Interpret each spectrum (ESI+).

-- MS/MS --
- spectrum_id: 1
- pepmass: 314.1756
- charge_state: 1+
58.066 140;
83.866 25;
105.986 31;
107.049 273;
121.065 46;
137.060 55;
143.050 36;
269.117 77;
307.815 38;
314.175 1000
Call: Likely Lotusine, COc1cc2c(cc1O)CC[N+](C)(C)C2Cc1ccc(O)cc1 or a close isomer (C19H24NO3, [M]+). Class: Isoquinolines and derivatives. (p = 0.90). Elutes at 2.5 min.
Chance of each structure: Lotusine, COc1cc2c(cc1O)CC[N+](C)(C)C2Cc1ccc(O)cc1 as [M]+ (0.26); Magnocurarine, COc1cc2c(cc1O)C(Cc1ccc([O-])cc1)[N+](C)(C)CC2 as [M]+ (0.12); Oblongine, COc1ccc2c(c1O)C(Cc1ccc(O)cc1)[N+](C)(C)CC2 as [M]+ (0.08); not listed (0.54)
Peaks: 58.066 C3H8N+; 107.049 C7H7O+; 121.065 C8H9O+; 137.060 C8H9O2+; 143.050 C10H7O+; 269.117 C17H17O3+ loss of C2H7N; 314.175 C19H24NO3+ precursor

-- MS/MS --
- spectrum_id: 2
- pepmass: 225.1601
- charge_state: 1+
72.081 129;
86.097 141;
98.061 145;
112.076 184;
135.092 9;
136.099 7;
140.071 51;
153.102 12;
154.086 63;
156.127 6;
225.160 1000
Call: Tentatively 1-piperidin-1-yl-3-pyrrolidin-1-ylpropane-1,3-dione, O=C(CC(=O)N1CCCC1)N1CCCCC1 (C12H20N2O2, [M+H]+). (p = 0.60). Elutes at 2.6 min.
Chance of each structure for C12H20N2O2 [M+H]+: 1-piperidin-1-yl-3-pyrrolidin-1-ylpropane-1,3-dione, O=C(CC(=O)N1CCCC1)N1CCCCC1 (0.60); not listed (0.40)
Peaks: 72.081 C4H10N+; 86.097 C5H12N+; 98.061 C5H8NO+; 112.076 C6H10NO+; 135.092 C8H11N2+ loss of C4H10O2; 140.071 C7H10NO2+ loss of C5H11N; 153.102 C8H13N2O+ loss of C4H8O; 154.086 C8H12NO2+ loss of C4H9N; 225.160 C12H21N2O2+ precursor

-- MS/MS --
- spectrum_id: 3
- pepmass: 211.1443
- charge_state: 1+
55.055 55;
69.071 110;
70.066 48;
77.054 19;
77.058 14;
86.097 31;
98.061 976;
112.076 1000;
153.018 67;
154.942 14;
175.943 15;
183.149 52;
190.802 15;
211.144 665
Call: C11H19N2O2+; most likely C11H18N2O2 as [M+H]+. No structure assigned. (p = 0.88). Elutes at 2.6 min.
Peaks: 55.055 C4H7+; 69.071 C5H9+; 70.066 C4H8N+; 98.061 C5H8NO+; 112.076 C6H10NO+ loss of C5H9NO; 183.149 C10H19N2O+ loss of CO; 211.144 C11H19N2O2+ precursor

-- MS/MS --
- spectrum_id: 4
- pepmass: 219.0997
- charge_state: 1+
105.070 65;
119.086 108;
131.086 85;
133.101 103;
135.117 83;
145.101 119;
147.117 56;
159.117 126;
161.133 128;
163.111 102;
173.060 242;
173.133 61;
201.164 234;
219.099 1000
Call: Ion formula probably C11H16NaO3+. Another ion of the same compound would help confirm this. Elutes at 2.7 min.

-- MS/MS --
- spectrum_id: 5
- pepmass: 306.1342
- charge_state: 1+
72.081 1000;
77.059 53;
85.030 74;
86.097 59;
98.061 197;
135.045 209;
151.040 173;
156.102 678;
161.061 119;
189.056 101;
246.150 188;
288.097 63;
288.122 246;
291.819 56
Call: Ion formula probably C16H20NO5+. (p = 0.55). Elutes at 2.8 min.
Peaks: 72.081 C4H10N+; 77.059 C3H9O2+; 86.097 C5H12N+; 98.061 C5H8NO+; 135.045 C8H7O2+; 151.040 C8H7O3+; 156.102 C8H14NO2+; 161.061 C10H9O2+

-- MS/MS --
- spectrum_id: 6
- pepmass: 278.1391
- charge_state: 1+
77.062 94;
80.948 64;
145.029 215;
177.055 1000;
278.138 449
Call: Ion formula probably C15H20NO4+. (p = 0.88). Elutes at 2.7 min.
Peaks: 145.029 C9H5O2+; 177.055 C10H9O3+; 278.138 C15H20NO4+ precursor

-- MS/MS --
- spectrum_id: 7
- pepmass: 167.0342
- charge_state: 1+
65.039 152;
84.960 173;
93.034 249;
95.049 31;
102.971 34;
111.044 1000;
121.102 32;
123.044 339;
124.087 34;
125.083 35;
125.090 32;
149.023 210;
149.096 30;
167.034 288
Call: C8H7O4+; most likely C8H6O4 as [M+H]+. No structure assigned. (p = 0.84). Elutes at 2.8 min.
Peaks: 65.039 C5H5+; 93.034 C6H5O+ loss of C2H2O3; 111.044 C6H7O2+ loss of C2O2; 123.044 C7H7O2+ loss of CO2; 149.023 C8H5O3+ loss of H2O; 167.034 C8H7O4+ precursor

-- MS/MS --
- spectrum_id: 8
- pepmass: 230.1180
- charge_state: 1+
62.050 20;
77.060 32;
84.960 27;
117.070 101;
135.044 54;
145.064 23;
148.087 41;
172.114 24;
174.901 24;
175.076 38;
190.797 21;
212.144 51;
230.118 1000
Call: Ion formula probably C14H16NO2+. Elutes at 2.6 min.

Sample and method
Study organism: Homo sapiens
Mass spectrometer: Q Exactive
Sample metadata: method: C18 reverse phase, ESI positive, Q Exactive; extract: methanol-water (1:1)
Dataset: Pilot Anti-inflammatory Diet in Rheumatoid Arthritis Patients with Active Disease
